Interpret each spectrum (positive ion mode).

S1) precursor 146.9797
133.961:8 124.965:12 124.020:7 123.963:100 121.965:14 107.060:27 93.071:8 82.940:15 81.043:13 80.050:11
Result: Likely inorganic or metal-containing ion. (p = 0.80). RT = 462 s

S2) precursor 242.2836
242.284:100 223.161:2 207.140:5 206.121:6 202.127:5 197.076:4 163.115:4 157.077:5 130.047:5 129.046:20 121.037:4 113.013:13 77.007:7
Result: Ion formula C16H36N+; adduct and structure open. This scan alone may not settle the call. RT = 463 s

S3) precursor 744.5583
605.558:3 604.536:8[C35H75NO4P+] 603.532:16[C39H71O4+] 575.497:2 341.304:4[C21H41O3+] 337.275:3 310.310:2 308.295:2 185.076:6 184.072:100 124.999:14 123.118:3 109.102:3 105.070:2 104.108:2 98.984:4 95.085:3 91.054:2 86.096:21[C5H12N+] 85.101:3 83.086:4[C6H11+] 81.070:7[C6H9+]
Result: Ion formula C41H79NO8P+; adduct and structure open. Class: Glycerophospholipids. This scan alone may not settle the call. (p = 0.96). RT = 460 s

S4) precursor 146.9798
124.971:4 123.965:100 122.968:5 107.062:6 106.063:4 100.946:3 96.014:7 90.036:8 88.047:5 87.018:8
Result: Likely inorganic or metal-containing ion. (p = 0.80). RT = 464 s

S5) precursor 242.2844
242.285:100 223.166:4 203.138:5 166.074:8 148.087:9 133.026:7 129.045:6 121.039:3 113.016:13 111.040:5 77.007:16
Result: Ion formula probably C16H36N+. RT = 455 s

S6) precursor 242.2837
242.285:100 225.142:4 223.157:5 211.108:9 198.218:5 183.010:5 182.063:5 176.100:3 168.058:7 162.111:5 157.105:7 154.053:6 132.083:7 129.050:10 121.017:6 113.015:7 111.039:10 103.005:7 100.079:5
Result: Ion formula probably C16H36N+. This scan alone may not settle the call. RT = 464 s

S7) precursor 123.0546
123.054:100[C6H7N2O+ (precursor)] 121.090:6 107.061:6 105.043:9 96.043:44[C5H6NO+ loss of HCN] 83.060:70 80.049:63[C5H6N+ loss of HNCO] 79.052:4 78.033:22[C5H4N+ loss of CH3NO]
Result: [M+H]+ of C6H6N2O, probably Nicotinamide, NC(=O)c1cccnc1. Class: Pyridines and derivatives. (p = 0.83). RT = 457 s.
Chance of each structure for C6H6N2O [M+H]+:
Nicotinamide, NC(=O)c1cccnc1 0.83
not listed 0.17

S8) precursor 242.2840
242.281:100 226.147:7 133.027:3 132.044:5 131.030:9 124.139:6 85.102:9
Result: Ion formula C16H36N+; adduct and structure open. RT = 456 s

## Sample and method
Species: Mus musculus
Acquired on: maXis
Material: heart tissue
Health: uninfected control
Data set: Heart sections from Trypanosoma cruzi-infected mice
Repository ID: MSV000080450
